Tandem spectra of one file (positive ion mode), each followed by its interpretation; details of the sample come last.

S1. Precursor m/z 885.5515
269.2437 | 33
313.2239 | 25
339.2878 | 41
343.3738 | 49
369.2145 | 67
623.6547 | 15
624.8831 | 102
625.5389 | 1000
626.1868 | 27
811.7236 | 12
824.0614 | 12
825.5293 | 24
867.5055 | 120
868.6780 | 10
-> Ion C47H82O13P+, likely [M+H]+ of C47H81O13P; structure open. A better scan would help confirm this. RT = 15.3 min.
Fragment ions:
- m/z 625.5389 C45H69O+
- m/z 369.2145 C16H33O9+

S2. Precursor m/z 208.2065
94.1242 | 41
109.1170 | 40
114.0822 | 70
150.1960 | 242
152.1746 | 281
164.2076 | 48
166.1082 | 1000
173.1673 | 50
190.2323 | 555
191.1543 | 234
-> Ion formula probably C14H26N+. Some main peaks are unassigned, so the spectrum may be mixed. RT = 15.6 min

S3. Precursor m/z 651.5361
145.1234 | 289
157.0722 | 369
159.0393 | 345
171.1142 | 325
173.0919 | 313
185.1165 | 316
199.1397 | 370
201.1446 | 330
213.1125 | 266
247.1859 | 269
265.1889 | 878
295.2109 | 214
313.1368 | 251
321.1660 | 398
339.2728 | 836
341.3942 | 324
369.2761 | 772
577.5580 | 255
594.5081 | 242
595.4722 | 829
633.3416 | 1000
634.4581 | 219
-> Ion formula probably C43H71O4+. A better scan would help confirm this. Some main peaks are unassigned, so the spectrum may be mixed. RT = 15.5 min

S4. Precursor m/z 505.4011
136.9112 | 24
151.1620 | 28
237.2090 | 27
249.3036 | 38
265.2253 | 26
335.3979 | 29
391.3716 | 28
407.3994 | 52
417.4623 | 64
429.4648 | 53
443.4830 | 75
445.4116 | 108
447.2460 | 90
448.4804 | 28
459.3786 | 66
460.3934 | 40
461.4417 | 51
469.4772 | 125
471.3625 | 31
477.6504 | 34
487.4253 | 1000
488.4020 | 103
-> Ion formula probably C30H53N2O4+. A better scan would help confirm this. Some main peaks are unassigned, so the spectrum may be mixed. RT = 15.7 min

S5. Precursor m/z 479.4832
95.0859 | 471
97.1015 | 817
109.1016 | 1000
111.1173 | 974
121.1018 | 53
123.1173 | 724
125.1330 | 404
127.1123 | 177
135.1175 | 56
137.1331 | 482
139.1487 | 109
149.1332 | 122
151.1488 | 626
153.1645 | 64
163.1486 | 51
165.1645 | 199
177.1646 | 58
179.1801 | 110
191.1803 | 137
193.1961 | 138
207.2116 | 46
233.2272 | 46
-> Ranked ion formulas (unconfirmed): C32H63O2+ (100% of fragment height). Under C32H63O2+: fragments: 233.2272 C17H29+, 207.2116 C15H27+, 193.1961 C14H25+, 191.1803 C14H23+, 179.1801 C13H23+, 177.1646 C13H21+, 165.1645 C12H21+, 163.1486 C12H19+, 153.1645 C11H21+, 151.1488 C11H19+, 149.1332 C11H17+, 139.1487 C10H19+, 137.1331 C10H17+, 135.1175 C10H15+, 127.1123 C8H15O+, 125.1330 C9H17+, 123.1173 C9H15+, 121.1018 C9H13+, 111.1173 C8H15+, 109.1016 C8H13+, 97.1015 C7H13+, 95.0859 C7H11+. RT = 15.6 min

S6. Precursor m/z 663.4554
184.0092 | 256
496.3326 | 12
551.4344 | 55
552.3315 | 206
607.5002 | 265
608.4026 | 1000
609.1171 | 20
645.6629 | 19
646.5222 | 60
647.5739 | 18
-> [M+H]+ of C42H63O4P; a weak lead is Tris(2,4-di-tert-butylphenyl)phosphate, CC(C)(C)c1ccc(OP(=O)(Oc2ccc(C(C)(C)C)cc2C(C)(C)C)Oc2ccc(C(C)(C)C)cc2C(C)(C)C)c(C(C)(C)C)c1 or something close to it. A better scan would help confirm this. RT = 15.2 min.
Ranked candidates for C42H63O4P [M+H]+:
- Tris(2,4-di-tert-butylphenyl)phosphate, CC(C)(C)c1ccc(OP(=O)(Oc2ccc(C(C)(C)C)cc2C(C)(C)C)Oc2ccc(C(C)(C)C)cc2C(C)(C)C)c(C(C)(C)C)c1: 40%
- tris(3,5-ditert-butylphenyl) phosphate, CC(C)(C)c1cc(OP(=O)(Oc2cc(C(C)(C)C)cc(C(C)(C)C)c2)Oc2cc(C(C)(C)C)cc(C(C)(C)C)c2)cc(C(C)(C)C)c1: 8%
- other: 52%
Fragment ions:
- m/z 608.4026 C38H57O4P+•

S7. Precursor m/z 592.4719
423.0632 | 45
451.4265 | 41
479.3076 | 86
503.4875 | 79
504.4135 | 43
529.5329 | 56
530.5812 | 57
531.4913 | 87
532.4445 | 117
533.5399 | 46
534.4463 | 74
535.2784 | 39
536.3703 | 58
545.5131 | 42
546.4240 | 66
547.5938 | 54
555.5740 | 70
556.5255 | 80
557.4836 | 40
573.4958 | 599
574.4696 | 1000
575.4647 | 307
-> Composition C32H67NO6P+; not identified further. A better scan would help confirm this. RT = 15.0 min

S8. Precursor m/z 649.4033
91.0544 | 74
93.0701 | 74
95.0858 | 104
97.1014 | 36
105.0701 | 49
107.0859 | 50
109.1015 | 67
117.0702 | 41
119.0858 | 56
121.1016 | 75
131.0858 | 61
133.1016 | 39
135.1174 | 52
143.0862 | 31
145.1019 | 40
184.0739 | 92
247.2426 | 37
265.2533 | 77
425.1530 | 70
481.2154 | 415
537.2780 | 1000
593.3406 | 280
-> Losses from the precursor: C4H8 to 593.3406. By mass alone: 135.1174 C10H15+, 131.0858 C10H11+, 121.1016 C9H13+, 119.0858 C9H11+, 109.1015 C8H13+, 107.0859 C8H11+, 95.0858 C7H11+, 93.0701 C7H9+, 91.0544 C7H7+. Ranked ion formulas (unconfirmed): C40H58O5P+ (100% of fragment height); C29H61O15+ (100% of fragment height). RT = 15.6 min

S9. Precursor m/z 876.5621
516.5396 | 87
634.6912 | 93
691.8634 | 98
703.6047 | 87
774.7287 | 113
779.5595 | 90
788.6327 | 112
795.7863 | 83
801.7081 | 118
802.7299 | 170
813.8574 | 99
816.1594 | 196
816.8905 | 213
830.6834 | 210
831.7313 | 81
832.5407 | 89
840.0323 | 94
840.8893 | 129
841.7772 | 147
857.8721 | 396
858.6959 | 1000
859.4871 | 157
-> Ion formula probably C45H83NO13P+. Some main peaks are unassigned, so the spectrum may be mixed. RT = 15.1 min

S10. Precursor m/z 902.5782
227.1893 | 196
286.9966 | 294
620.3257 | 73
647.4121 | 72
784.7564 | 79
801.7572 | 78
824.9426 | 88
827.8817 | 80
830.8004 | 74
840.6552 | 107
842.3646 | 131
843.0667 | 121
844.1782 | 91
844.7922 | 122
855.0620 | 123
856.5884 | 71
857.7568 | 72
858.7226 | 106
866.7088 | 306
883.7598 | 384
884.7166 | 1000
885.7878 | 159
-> Ion formula probably C47H85NO13P+. Some main peaks are unassigned, so the spectrum may be mixed. RT = 15.3 min

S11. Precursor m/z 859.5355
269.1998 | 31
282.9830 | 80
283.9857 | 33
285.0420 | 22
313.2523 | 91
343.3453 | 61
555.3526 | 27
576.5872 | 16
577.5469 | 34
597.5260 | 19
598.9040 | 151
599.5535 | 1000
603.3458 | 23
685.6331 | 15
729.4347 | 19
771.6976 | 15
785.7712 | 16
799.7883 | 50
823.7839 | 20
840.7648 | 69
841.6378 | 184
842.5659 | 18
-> Ion formula probably C45H80O13P+. A better scan would help confirm this. RT = 15.1 min.
Fragment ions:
- m/z 599.5535 C37H76O3P+

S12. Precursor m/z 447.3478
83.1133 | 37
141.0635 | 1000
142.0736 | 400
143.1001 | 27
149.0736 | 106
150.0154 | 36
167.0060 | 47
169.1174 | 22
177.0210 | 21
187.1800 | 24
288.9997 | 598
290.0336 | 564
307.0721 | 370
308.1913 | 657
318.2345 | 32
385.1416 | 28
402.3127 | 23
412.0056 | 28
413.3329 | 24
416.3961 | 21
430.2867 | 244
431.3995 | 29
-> Ion formula probably C28H47O4+. A better scan would help confirm this. Some main peaks are unassigned, so the spectrum may be mixed. RT = 15.7 min

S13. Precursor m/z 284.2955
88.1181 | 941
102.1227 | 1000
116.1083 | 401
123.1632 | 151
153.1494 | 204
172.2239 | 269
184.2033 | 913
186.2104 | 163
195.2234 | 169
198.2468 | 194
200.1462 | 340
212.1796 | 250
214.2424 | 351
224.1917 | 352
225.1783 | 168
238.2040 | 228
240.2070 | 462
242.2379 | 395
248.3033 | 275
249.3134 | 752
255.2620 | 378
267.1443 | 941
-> Ion formula probably C18H38NO+. Some main peaks are unassigned, so the spectrum may be mixed. RT = 15.4 min

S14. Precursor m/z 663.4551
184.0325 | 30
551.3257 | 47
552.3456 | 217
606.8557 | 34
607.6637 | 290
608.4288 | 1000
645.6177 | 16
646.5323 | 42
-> Composition C42H64O4P+; not identified further. A better scan would help confirm this. Some main peaks are unassigned, so the spectrum may be mixed. RT = 15.6 min

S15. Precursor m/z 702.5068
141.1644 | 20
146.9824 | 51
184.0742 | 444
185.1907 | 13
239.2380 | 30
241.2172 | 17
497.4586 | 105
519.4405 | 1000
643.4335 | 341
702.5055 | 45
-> Tentatively the lipid PC O-28:0;O (C36H74NO8P, [M+Na]+). RT = 15.4 min.
Fragment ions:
- m/z 702.5055 precursor
- m/z 643.4335 C33H65NaO8P+
- m/z 519.4405 C31H60NaO4+
- m/z 497.4586 C31H61O4+
- m/z 146.9824 C2H5NaO4P+

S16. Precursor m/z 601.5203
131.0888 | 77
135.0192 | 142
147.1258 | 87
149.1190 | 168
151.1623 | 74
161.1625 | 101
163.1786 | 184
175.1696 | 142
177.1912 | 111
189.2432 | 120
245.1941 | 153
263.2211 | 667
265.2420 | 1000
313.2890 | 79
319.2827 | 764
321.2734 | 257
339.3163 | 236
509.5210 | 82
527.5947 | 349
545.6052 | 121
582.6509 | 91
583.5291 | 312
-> Ion formula probably C39H69O4+. A better scan would help confirm this. Some main peaks are unassigned, so the spectrum may be mixed. RT = 15.6 min

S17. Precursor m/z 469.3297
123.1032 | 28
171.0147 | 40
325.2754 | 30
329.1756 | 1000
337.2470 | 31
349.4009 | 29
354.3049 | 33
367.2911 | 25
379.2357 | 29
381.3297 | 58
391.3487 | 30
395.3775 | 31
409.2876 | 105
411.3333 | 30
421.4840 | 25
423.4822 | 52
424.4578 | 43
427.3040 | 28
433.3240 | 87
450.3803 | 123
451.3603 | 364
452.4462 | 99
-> Ion formula probably C28H46NaO4+. A better scan would help confirm this. RT = 15.7 min

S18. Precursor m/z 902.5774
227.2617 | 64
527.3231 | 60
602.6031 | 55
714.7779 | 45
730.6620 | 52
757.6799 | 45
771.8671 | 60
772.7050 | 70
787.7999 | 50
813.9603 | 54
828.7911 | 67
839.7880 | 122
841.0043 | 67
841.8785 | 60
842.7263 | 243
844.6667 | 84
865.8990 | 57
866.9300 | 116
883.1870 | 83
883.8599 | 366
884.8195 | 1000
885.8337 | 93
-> Ion formula probably C47H85NO13P+. Another ion of the same compound would help confirm this. Some main peaks are unassigned, so the spectrum may be mixed. RT = 15.6 min

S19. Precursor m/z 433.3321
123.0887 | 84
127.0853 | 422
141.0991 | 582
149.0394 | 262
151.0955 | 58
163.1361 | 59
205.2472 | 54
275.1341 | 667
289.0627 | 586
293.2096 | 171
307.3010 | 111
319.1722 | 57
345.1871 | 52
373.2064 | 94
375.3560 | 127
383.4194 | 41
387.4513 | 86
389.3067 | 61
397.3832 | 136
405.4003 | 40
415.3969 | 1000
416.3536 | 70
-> Ion formula probably C27H45O4+. Some main peaks are unassigned, so the spectrum may be mixed. RT = 15.2 min

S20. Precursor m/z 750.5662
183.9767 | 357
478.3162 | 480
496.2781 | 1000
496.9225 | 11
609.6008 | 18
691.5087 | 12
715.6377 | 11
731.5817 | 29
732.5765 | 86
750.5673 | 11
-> Ion formula probably C40H81NO9P+. A better scan would help confirm this. RT = 15.5 min

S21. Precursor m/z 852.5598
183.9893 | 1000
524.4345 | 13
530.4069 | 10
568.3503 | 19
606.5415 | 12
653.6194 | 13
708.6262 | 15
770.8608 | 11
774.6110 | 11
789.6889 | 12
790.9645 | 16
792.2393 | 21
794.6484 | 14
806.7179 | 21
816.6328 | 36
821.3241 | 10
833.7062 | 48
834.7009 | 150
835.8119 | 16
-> Ion formula probably C43H83NO13P+. Another ion of the same compound would help confirm this. RT = 15.2 min

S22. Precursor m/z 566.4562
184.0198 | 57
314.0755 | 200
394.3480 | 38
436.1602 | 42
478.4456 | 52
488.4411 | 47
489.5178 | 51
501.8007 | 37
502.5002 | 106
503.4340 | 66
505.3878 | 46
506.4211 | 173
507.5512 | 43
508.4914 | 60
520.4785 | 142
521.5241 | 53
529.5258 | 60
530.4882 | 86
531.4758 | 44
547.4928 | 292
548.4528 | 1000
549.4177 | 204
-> Composition C30H65NO6P+; not identified further. A better scan would help confirm this. RT = 15.0 min

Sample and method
Organism: Homo sapiens
Acquired on: LTQ Orbitrap Velos
Study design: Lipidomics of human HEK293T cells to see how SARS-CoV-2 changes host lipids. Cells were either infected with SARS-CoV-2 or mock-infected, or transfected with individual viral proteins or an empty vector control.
Treatment: SARS-CoV-2 infection (USA-WA1/2020)
Material: cells
Time: 24 h
Strain: HEK293T-ACE2
Study: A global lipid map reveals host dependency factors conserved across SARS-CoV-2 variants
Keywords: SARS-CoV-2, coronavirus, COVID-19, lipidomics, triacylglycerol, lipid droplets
